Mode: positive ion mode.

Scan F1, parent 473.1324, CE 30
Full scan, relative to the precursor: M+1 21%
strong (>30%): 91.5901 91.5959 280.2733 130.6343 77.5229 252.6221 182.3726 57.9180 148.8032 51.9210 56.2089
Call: Composition C21H26KN2O8+; not identified further. This ion alone may not settle the call. Some main peaks are unassigned, so the spectrum may be mixed. RT 46.1 min.

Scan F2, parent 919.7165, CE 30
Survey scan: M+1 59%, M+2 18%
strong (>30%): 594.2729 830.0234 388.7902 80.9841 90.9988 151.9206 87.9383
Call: Composition C57H100KO6+; not identified further. This ion alone may not settle the call. Some main peaks are unassigned, so the spectrum may be mixed. RT 46.4 min.

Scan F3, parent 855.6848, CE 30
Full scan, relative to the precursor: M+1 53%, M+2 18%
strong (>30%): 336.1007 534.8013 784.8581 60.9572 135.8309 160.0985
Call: Composition C52H96KO6+; not identified further. This ion alone may not settle the call. Some main peaks are unassigned, so the spectrum may be mixed. RT 46.3 min.

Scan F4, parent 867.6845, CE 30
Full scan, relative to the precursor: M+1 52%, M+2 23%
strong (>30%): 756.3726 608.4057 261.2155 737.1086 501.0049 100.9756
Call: Composition C53H96KO6+; not identified further. This ion alone may not settle the call. Some main peaks are unassigned, so the spectrum may be mixed. RT 46.3 min.

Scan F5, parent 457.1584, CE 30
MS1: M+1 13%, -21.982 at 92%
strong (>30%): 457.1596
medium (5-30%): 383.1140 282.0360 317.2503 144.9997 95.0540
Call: Tentative composition C21H26N2NaO8+. This ion alone may not settle the call. RT 46.1 min.

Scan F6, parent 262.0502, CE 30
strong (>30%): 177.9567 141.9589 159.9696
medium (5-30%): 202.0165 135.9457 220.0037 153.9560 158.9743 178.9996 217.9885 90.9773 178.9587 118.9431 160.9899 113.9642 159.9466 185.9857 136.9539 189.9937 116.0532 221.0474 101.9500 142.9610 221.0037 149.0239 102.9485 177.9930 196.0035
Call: Reads as inorganic or metal-containing ion. Confidence 0.80. RT 46.3 min.

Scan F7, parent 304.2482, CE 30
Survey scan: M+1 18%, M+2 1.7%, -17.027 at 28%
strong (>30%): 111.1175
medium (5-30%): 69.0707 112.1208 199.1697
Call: Likely 2,2,4-Trimethyl-1,3-pentadienol diisobutyrate, CC(C)C(=O)OCC(C)(C)C(OC(=O)C(C)C)C(C)C (C16H30O4, [M+NH4]+). Confidence 0.87. RT 46.3 min.
Annotated peaks: m/z 69.0707 C5H9+; m/z 111.1175 C8H15+ (C8H19NO4 lost); m/z 199.1697 C12H23O2+ (C4H11NO2 lost)
Ranked candidates for C16H30O4 [M+NH4]+: 2,2,4-Trimethyl-1,3-pentadienol diisobutyrate, CC(C)C(=O)OCC(C)(C)C(OC(=O)C(C)C)C(C)C (0.87); (3-butanoyloxy-2,2,4-trimethylpentyl) butanoate, CCCC(=O)OCC(C)(C)C(OC(=O)CCC)C(C)C (0.04); none of these (0.09)

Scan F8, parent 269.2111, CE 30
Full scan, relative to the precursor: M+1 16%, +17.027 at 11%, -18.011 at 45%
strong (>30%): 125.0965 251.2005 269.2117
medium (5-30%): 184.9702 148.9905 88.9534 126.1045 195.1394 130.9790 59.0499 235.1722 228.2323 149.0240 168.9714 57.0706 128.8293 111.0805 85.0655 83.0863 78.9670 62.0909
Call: Tentatively 2,2,4-Trimethyl-1,3-pentadienol diisobutyrate, CC(C)C(=O)OCC(C)(C)C(OC(=O)C(C)C)C(C)C (C16H30O4, [M+H-H2O]+). This ion alone may not settle the call. Confidence 0.54. RT 46.1 min.
Annotated peaks: m/z 57.0706 C4H9+; m/z 59.0499 C3H7O+; m/z 83.0863 C6H11+ (C10H18O3 lost); m/z 85.0655 C5H9O+ (C11H20O2 lost); m/z 111.0805 C7H11O+ (C9H18O2 lost); m/z 125.0965 C8H13O+ (C8H16O2 lost); m/z 195.1394 C12H19O2+ (C4H10O lost); m/z 251.2005 C16H27O2+ (H2O lost); m/z 269.2117 C16H29O3+ precursor

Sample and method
Species named by the depositors: Reticulitermes speratus
Mass spectrometer: Q Exactive
This injection: organism: Reticulitermes speratus; tissue: Soldier midgut content; isolate: SMC_MT552
